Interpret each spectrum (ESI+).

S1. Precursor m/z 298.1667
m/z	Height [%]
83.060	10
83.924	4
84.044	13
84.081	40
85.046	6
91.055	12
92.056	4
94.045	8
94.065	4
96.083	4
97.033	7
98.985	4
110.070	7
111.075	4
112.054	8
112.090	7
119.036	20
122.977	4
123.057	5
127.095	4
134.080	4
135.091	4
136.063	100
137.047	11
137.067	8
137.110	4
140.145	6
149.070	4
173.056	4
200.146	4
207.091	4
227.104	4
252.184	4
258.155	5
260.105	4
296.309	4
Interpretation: By mass alone: 140.145 C9H18N+, 84.081 C5H10N+. Often a marker: 84.081 (lysine or pipecolate immonium); isomers are possible. No formula scored well. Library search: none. It comes off at 2.2 min.

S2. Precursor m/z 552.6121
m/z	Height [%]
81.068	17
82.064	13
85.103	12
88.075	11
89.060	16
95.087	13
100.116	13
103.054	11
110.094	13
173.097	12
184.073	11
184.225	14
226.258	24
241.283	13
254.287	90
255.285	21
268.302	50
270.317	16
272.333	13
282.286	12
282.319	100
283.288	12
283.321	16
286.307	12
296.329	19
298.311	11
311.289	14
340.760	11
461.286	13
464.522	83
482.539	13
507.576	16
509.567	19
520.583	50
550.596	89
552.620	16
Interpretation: Ion formula probably C37H78NO+. A better scan would help confirm this. It comes off at 7.5 min.
Assigned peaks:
- 81.068: C6H9+
- 85.103: C6H13+
- 88.075: C4H10NO+
- 95.087: C7H11+
- 254.287: C17H36N+
- 268.302: C18H38N+
- 270.317: C18H40N+
- 282.319: C19H40N+
- 296.329: C20H42N+
- 298.311: C19H40NO+
- 464.522: C32H66N+ (C5H12O lost)
- 509.567: C35H73O+ (C2H5N lost)
- 520.583: C36H74N+ (CH4O lost)

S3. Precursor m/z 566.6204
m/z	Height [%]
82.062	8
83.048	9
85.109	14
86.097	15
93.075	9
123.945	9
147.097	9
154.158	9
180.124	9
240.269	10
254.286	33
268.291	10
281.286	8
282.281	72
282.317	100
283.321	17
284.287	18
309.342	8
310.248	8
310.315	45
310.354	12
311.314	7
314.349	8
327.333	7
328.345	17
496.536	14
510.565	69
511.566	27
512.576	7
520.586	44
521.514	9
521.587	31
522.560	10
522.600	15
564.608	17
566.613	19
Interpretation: Ion formula probably C38H80NO+. A better scan would help confirm this. It comes off at 8.1 min.
Assigned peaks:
- 86.097: C5H12N+
- 154.158: C10H20N+
- 240.269: C16H34N+
- 254.286: C17H36N+
- 281.286: C19H37O+
- 282.317: C19H40N+
- 510.565: C34H72NO+ (C4H8 lost)
- 520.586: C36H74N+ (C2H6O lost)
- 522.560: C35H72NO+ (C3H8 lost)
- 522.600: C36H76N+ (C2H4O lost)

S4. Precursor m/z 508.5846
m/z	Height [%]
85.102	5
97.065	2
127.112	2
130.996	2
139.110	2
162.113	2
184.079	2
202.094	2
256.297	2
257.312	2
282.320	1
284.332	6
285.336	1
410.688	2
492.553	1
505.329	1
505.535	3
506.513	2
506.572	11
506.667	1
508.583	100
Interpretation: Ion formula probably C35H74N+. A better scan would help confirm this. It comes off at 6.4 min.

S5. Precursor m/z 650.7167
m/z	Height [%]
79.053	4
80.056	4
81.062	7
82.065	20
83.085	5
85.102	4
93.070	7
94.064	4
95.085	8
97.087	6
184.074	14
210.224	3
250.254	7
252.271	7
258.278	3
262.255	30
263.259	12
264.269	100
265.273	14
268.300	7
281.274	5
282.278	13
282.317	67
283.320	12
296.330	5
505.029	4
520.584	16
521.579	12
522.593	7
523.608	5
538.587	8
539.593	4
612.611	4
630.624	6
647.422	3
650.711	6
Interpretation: Ion formula probably C44H92NO+. It comes off at 7.5 min.

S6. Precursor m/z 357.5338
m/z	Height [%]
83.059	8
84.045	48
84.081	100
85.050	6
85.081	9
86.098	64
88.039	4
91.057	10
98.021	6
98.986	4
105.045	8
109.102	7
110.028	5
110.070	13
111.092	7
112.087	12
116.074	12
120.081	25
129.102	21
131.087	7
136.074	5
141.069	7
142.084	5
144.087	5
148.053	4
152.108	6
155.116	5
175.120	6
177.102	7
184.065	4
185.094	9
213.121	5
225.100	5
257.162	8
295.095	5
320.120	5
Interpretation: By mass alone: 86.098 C5H12N+, 84.081 C5H10N+, 84.045 C4H6NO+. Often a marker: 86.098 (leucine or isoleucine immonium), 84.081 (lysine or pipecolate immonium), 84.045 (glutamate or glutamine fragment); isomers are possible. No formula scored well. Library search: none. It comes off at 2.3 min.

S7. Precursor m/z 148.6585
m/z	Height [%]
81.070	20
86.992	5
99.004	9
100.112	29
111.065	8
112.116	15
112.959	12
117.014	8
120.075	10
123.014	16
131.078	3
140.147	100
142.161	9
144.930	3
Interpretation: No formula scored well. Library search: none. It comes off at 2.2 min.

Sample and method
Organism: Mus musculus
Mass spectrometer: maXis
Preparation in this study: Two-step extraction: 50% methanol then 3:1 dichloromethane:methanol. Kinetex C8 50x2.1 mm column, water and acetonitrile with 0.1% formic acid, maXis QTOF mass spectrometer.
Material: heart tissue
Health: uninfected control
Dataset: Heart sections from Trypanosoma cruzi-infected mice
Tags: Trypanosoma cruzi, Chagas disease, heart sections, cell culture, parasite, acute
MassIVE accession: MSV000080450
